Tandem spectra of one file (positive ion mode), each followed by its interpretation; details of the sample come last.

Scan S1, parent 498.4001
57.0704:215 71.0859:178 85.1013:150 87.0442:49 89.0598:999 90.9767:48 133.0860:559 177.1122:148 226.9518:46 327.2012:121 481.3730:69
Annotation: [M+NH4]+ of C25H52O8; a weak lead is CCCCCCCCCCCOCCOCCOCCOCCOCCOCCOCCO or something close to it. Likely class: Organooxygen compounds. Eluted at 320 s.
Peaks:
  481.3730: C25H53O8+ loss of NH3
  327.2012: C14H31O8+ loss of C11H25N
  177.1122: C8H17O4+
  133.0860: C6H13O3+
  89.0598: C4H9O2+
  87.0442: C4H7O2+
  85.1013: C6H13+
  71.0859: C5H11+
  57.0704: C4H9+
Candidates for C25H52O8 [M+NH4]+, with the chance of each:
  CCCCCCCCCCCOCCOCCOCCOCCOCCOCCOCCO (54%)
  other (46%)

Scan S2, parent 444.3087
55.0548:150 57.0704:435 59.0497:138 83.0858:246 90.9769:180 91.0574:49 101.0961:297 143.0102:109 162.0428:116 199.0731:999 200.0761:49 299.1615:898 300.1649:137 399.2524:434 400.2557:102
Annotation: C20H47NO7P+; most likely C20H43O7P as [M+NH4]+. No structure assigned. Eluted at 318 s.
Peaks:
  399.2524: C18H40O7P+ loss of C2H7N
  299.1615: C12H28O6P+ loss of C8H19NO
  199.0731: C6H16O5P+
  143.0102: C2H8O5P+
  101.0961: C6H13O+
  83.0858: C6H11+
  59.0497: C3H7O+
  57.0704: C4H9+
  55.0548: C4H7+

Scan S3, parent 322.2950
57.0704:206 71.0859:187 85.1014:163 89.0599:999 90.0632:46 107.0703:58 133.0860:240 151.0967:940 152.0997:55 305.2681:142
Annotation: [M+NH4]+ of C17H36O4; probably 2-[2-(2-undecoxyethoxy)ethoxy]ethanol, CCCCCCCCCCCOCCOCCOCCO or a near isomer. Likely class: Organooxygen compounds. Eluted at 323 s.
Peaks:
  305.2681: C17H37O4+ loss of NH3
  151.0967: C6H15O4+ loss of C11H25N
  107.0703: C4H11O3+
  85.1014: C6H13+
  71.0859: C5H11+
  57.0704: C4H9+
Candidates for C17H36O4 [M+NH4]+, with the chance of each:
  2-[2-(2-undecoxyethoxy)ethoxy]ethanol, CCCCCCCCCCCOCCOCCOCCO (72%)
  other (28%)

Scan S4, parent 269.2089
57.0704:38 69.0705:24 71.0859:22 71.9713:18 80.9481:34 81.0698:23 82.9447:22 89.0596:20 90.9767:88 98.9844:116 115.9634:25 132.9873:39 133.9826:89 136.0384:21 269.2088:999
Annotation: Reads as inorganic or metal-containing ion. This scan alone may not settle the call. Eluted at 313 s.

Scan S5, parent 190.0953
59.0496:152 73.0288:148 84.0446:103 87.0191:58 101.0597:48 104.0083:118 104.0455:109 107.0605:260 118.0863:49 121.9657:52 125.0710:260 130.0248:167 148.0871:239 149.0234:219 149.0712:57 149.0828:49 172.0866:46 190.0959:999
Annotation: Low-mass fragments fit 172.0866 C10H10N3+, 118.0863 C5H12NO2+, 107.0605 C6H7N2+, 84.0446 C4H6NO+, 59.0496 C3H7O+. Commonly read as 84.0446 (glutamate or glutamine fragment), though other structures fit. Eluted at 312 s.

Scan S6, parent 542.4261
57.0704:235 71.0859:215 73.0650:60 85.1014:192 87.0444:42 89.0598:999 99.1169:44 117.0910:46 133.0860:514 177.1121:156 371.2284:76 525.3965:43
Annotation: [M+NH4]+ of C27H56O9; a weak lead is CCCCCCCCCCCOCCOCCOCCOCCOCCOCCOCCOCCO or something close to it. Likely class: Organooxygen compounds. Eluted at 320 s.
Peaks:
  371.2284: C16H35O9+ loss of C11H25N
  177.1121: C8H17O4+
  133.0860: C6H13O3+
  117.0910: C6H13O2+
  99.1169: C7H15+
  89.0598: C4H9O2+
  87.0444: C4H7O2+
  85.1014: C6H13+
  73.0650: C4H9O+
  71.0859: C5H11+
  57.0704: C4H9+
Candidates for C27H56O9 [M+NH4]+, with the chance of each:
  CCCCCCCCCCCOCCOCCOCCOCCOCCOCCOCCOCCO (61%)
  other (39%)

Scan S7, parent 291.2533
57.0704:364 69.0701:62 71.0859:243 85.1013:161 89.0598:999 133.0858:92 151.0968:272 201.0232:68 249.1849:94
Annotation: [M+H]+ of C16H34O4; probably 2-[2-(2-decoxyethoxy)ethoxy]ethanol, CCCCCCCCCCOCCOCCOCCO or a near isomer. Likely class: Organooxygen compounds. Eluted at 313 s.
Peaks:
  151.0968: C6H15O4+ loss of C10H20
  85.1013: C6H13+
  71.0859: C5H11+
  69.0701: C5H9+
  57.0704: C4H9+
Candidates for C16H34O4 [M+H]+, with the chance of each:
  2-[2-(2-decoxyethoxy)ethoxy]ethanol, CCCCCCCCCCOCCOCCOCCO (72%)
  2-[2-[2-(8-methylnonoxy)ethoxy]ethoxy]ethanol, CC(C)CCCCCCCOCCOCCOCCO (3%)
  other (25%)

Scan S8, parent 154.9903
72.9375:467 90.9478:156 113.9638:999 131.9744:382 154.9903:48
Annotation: Reads as inorganic or metal-containing ion. Eluted at 318 s.

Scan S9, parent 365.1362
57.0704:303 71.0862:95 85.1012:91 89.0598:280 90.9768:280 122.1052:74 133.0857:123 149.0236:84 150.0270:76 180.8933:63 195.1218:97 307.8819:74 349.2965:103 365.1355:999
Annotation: [M+Na]+ of C20H22O5; a weak lead is Di(propylene glycol) dibenzoate, CC(COCC(C)OC(=O)c1ccccc1)OC(=O)c1ccccc1 or something close to it. Another ion of the same compound would help confirm this. Eluted at 314 s.
Peaks:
  365.1355: precursor
  149.0236: C8H5O3+
  85.1012: C6H13+
  71.0862: C5H11+
  57.0704: C4H9+

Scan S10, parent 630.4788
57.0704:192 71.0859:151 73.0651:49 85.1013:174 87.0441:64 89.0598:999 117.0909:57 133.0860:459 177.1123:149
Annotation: [M+NH4]+ of C31H64O11; a weak lead is CCCCCCCCCCCOCCOCCOCCOCCOCCOCCOCCOCCOCCOCCO or something close to it. Likely class: Organooxygen compounds. Eluted at 319 s.
Peaks:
  177.1123: C8H17O4+
  133.0860: C6H13O3+
  117.0909: C6H13O2+
  89.0598: C4H9O2+
  87.0441: C4H7O2+
  85.1013: C6H13+
  73.0651: C4H9O+
  71.0859: C5H11+
  57.0704: C4H9+
Candidates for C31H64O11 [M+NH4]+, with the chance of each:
  CCCCCCCCCCCOCCOCCOCCOCCOCCOCCOCCOCCOCCOCCO (61%)
  other (39%)

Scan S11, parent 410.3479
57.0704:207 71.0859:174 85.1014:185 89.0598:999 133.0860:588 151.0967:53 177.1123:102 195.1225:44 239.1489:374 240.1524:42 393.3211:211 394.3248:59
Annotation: [M+NH4]+ of C21H44O6; a weak lead is 2-[2-[2-[2-(2-undecoxyethoxy)ethoxy]ethoxy]ethoxy]ethanol, CCCCCCCCCCCOCCOCCOCCOCCOCCO or something close to it. Likely class: Organooxygen compounds. Eluted at 322 s.
Peaks:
  393.3211: C21H45O6+ loss of NH3
  239.1489: C10H23O6+ loss of C11H25N
  195.1225: C8H19O5+
  151.0967: C6H15O4+
  85.1014: C6H13+
  71.0859: C5H11+
  57.0704: C4H9+
Candidates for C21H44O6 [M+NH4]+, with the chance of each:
  2-[2-[2-[2-(2-undecoxyethoxy)ethoxy]ethoxy]ethoxy]ethanol, CCCCCCCCCCCOCCOCCOCCOCCOCCO (65%)
  CC(C)CCCCCCCCOCCOCCOCCOCCOCCO (5%)
  other (30%)

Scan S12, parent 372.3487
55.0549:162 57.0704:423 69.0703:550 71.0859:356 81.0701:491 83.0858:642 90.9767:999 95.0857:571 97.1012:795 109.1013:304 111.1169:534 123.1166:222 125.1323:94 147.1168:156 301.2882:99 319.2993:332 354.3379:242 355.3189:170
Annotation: The ion is C22H46NO3+. Eluted at 318 s.
Peaks:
  355.3189: C22H43O3+ loss of NH3
  354.3379: C22H44NO2+ loss of H2O
  319.2993: C22H39O+ loss of 2 H2O + NH3
  301.2882: C22H37+ loss of H9NO3
  147.1168: C11H15+
  125.1323: C9H17+
  123.1166: C9H15+
  111.1169: C8H15+
  109.1013: C8H13+
  97.1012: C7H13+
  95.0857: C7H11+
  83.0858: C6H11+
  81.0701: C6H9+
  71.0859: C5H11+
  69.0703: C5H9+
  57.0704: C4H9+
  55.0549: C4H7+

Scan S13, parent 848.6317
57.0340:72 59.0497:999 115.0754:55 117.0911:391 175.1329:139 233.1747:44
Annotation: Likely CC(O)COC(C)COC(C)COC(C)COC(C)COC(C)COC(C)COC(C)COC(C)COC(C)COC(C)COC(C)COC(C)COC(C)CO (C42H86O15, [M+NH4]+). Likely class: Organooxygen compounds. Eluted at 315 s.
Peaks:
  233.1747: C12H25O4+
  175.1329: C9H19O3+
  117.0911: C6H13O2+
  115.0754: C6H11O2+
  59.0497: C3H7O+
  57.0340: C3H5O+
Candidates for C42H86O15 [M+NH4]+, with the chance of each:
  CC(O)COC(C)COC(C)COC(C)COC(C)COC(C)COC(C)COC(C)COC(C)COC(C)COC(C)COC(C)COC(C)COC(C)CO (78%)
  other (22%)

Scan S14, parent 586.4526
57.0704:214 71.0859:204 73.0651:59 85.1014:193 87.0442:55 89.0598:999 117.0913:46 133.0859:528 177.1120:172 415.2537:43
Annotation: [M+NH4]+ of C29H60O10; a weak lead is CCCCCCCCCCCOCCOCCOCCOCCOCCOCCOCCOCCOCCO or something close to it. Likely class: Organooxygen compounds. Eluted at 319 s.
Peaks:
  415.2537: C18H39O10+ loss of C11H25N
  177.1120: C8H17O4+
  133.0859: C6H13O3+
  117.0913: C6H13O2+
  89.0598: C4H9O2+
  87.0442: C4H7O2+
  85.1014: C6H13+
  73.0651: C4H9O+
  71.0859: C5H11+
  57.0704: C4H9+
Candidates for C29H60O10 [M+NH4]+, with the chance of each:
  CCCCCCCCCCCOCCOCCOCCOCCOCCOCCOCCOCCOCCO (62%)
  other (38%)

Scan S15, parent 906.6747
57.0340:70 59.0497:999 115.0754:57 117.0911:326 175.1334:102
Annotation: Likely CC(O)COC(C)COC(C)COC(C)COC(C)COC(C)COC(C)COC(C)COC(C)COC(C)COC(C)COC(C)COC(C)COC(C)COC(C)CO (C45H92O16, [M+NH4]+). Likely class: Organooxygen compounds. Eluted at 321 s.
Peaks:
  175.1334: C9H19O3+
  117.0911: C6H13O2+
  115.0754: C6H11O2+
  59.0497: C3H7O+
  57.0340: C3H5O+
Candidates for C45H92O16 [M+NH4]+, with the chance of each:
  CC(O)COC(C)COC(C)COC(C)COC(C)COC(C)COC(C)COC(C)COC(C)COC(C)COC(C)COC(C)COC(C)COC(C)COC(C)CO (78%)
  other (22%)

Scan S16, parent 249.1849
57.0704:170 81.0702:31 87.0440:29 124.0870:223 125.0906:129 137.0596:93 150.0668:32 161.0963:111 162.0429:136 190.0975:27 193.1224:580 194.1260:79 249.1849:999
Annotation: Likely 3',5'-Bis(tert-butyl)-4'-hydroxyacetophenone, CC(=O)c1cc(C(C)(C)C)c(O)c(C(C)(C)C)c1 (C16H24O2, [M+H]+). Eluted at 313 s.
Peaks:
  249.1849: precursor
  193.1224: C12H17O2+ (*c1cc(C(C)=O)cc(C(C)(C)C)c1O)
  161.0963: C11H13O+ loss of C5H12O
  137.0596: C8H9O2+ loss of C8H16
  87.0440: C4H7O2+ loss of C12H18
  81.0702: C6H9+ loss of C10H16O2
  57.0704: C4H9+ (*C(C)(C)C)
Candidates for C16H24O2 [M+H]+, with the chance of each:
  3',5'-Bis(tert-butyl)-4'-hydroxyacetophenone, CC(=O)c1cc(C(C)(C)C)c(O)c(C(C)(C)C)c1 (70%)
  methyl 3,5-ditert-butylbenzoate, COC(=O)c1cc(C(C)(C)C)cc(C(C)(C)C)c1 (6%)
  3,5-ditert-butyl-2-methoxybenzaldehyde, COc1c(C=O)cc(C(C)(C)C)cc1C(C)(C)C (4%)
  other (20%)

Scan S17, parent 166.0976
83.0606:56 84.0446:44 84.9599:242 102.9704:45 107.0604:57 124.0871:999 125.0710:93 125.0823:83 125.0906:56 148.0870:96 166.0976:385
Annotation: C8H12N3O+; most likely C8H11N3O as [M+H]+. No structure assigned. Eluted at 316 s.
Peaks:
  166.0976: precursor
  148.0870: C8H10N3+ loss of H2O
  125.0710: C6H9N2O+ loss of C2H3N
  124.0871: C6H10N3+ loss of C2H2O
  107.0604: C6H7N2+ loss of C2H5NO
  84.0446: C4H6NO+ loss of C4H6N2
  83.0606: C4H7N2+ loss of C4H5NO
Candidates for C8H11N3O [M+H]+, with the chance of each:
  N-(2,4-diaminophenyl)acetamide, CC(=O)Nc1ccc(N)cc1N (8%)
  CC(=O)Nc1cnc(C)nc1C (in silico) (5%)
  N-(2,5-dimethylpyrimidin-4-yl)acetamide, CC(=O)Nc1nc(C)ncc1C (in silico) (3%)
  other (84%)

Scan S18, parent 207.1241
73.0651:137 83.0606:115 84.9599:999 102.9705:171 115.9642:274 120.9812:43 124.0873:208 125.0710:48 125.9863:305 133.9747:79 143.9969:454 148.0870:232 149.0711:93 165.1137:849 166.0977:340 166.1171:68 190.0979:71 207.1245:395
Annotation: The ion is C10H15N4O+. Eluted at 315 s.

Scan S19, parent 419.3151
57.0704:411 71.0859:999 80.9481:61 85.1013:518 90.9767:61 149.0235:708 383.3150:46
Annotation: C26H43O4+; most likely C26H42O4 as [M+H]+. No structure assigned. Likely class: Benzene and substituted derivatives. Eluted at 311 s.
Peaks:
  149.0235: C8H5O3+
  85.1013: C6H13+
  71.0859: C5H11+
  57.0704: C4H9+
Candidates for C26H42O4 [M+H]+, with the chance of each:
  Diisononyl phthalate, CC(C)CCCCCCOC(=O)c1ccccc1C(=O)OCCCCCCC(C)C (30%)
  Bis(3,5,5-trimethylhexyl) phthalate, CC(CCOC(=O)c1ccccc1C(=O)OCCC(C)CC(C)(C)C)CC(C)(C)C (5%)
  bis(2,4-dimethylheptyl) benzene-1,2-dicarboxylate, CCCC(C)CC(C)COC(=O)c1ccccc1C(=O)OCC(C)CC(C)CCC (3%)
  other (62%)

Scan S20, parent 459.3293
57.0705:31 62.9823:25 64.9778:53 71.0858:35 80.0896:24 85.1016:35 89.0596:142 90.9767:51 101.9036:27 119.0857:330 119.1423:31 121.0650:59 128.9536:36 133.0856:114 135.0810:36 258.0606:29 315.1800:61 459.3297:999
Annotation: [M+Na]+ of C23H48O7; a weak lead is CCCCCCCCCCCOCCOCCOCCOCCOCCOCCO or something close to it. Likely class: Organooxygen compounds. Another ion of the same compound would help confirm this. Eluted at 322 s.
Peaks:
  459.3297: precursor
  315.1800: C14H28NaO6+ loss of C9H20O
  135.0810: C9H11O+
  133.0856: C6H13O3+
  121.0650: C8H9O+
  119.0857: C9H11+
  89.0596: C4H9O2+
  85.1016: C6H13+
  71.0858: C5H11+
  57.0705: C4H9+

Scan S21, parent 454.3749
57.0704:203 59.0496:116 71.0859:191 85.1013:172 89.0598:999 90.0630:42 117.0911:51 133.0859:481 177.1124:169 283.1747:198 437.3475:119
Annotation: [M+NH4]+ of C23H48O7; a weak lead is CCCCCCCCCCCOCCOCCOCCOCCOCCOCCO or something close to it. Likely class: Organooxygen compounds. Eluted at 322 s.
Peaks:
  437.3475: C23H49O7+ loss of NH3
  283.1747: C12H27O7+ loss of C11H25N
  177.1124: C8H17O4+
  133.0859: C6H13O3+
  117.0911: C6H13O2+
  89.0598: C4H9O2+
  85.1013: C6H13+
  71.0859: C5H11+
  59.0496: C3H7O+
  57.0704: C4H9+
Candidates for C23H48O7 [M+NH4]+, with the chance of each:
  CCCCCCCCCCCOCCOCCOCCOCCOCCOCCO (67%)
  other (33%)

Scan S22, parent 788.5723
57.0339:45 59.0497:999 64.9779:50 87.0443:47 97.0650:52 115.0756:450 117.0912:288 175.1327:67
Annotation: Best ion formula, uncertain: C39H82NO14+. Eluted at 313 s.
Peaks:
  175.1327: C9H19O3+
  117.0912: C6H13O2+
  115.0756: C6H11O2+
  97.0650: C6H9O+
  87.0443: C4H7O2+
  59.0497: C3H7O+
  57.0339: C3H5O+

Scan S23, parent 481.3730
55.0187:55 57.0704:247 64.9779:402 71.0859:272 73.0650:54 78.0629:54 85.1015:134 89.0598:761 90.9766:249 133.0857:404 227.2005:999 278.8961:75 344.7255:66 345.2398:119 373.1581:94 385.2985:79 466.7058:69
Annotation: C25H53O8+; most likely C25H52O8 as [M+H]+. No structure assigned. This scan alone may not settle the call. Eluted at 322 s.
Peaks:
  227.2005: C14H27O2+
  133.0857: C6H13O3+
  89.0598: C4H9O2+
  85.1015: C6H13+
  73.0650: C4H9O+
  71.0859: C5H11+
  57.0704: C4H9+
  55.0187: C3H3O+
Candidates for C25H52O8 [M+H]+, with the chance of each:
  CCCCCCCCCCCOCCOCCOCCOCCOCCOCCOCCO (27%)
  other (73%)

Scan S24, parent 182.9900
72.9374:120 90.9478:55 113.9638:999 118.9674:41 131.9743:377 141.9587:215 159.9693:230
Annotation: Reads as inorganic or metal-containing ion. Eluted at 321 s.

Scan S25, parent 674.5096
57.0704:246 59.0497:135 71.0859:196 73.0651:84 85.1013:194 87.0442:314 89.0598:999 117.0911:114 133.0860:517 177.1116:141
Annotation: [M+NH4]+ of C33H68O12; a weak lead is CCCCCCCCCCCOCCOCCOCCOCCOCCOCCOCCOCCOCCOCCOCCO or something close to it. Likely class: Organooxygen compounds. Eluted at 319 s.
Peaks:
  177.1116: C8H17O4+
  133.0860: C6H13O3+
  117.0911: C6H13O2+
  89.0598: C4H9O2+
  87.0442: C4H7O2+
  85.1013: C6H13+
  73.0651: C4H9O+
  71.0859: C5H11+
  59.0497: C3H7O+
  57.0704: C4H9+
Candidates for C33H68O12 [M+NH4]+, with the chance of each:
  CCCCCCCCCCCOCCOCCOCCOCCOCCOCCOCCOCCOCCOCCOCCO (66%)
  other (34%)

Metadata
Mass spectrometer: Q Exactive
Run details: run type: blank
Data set: ONR RatStudy
Accession: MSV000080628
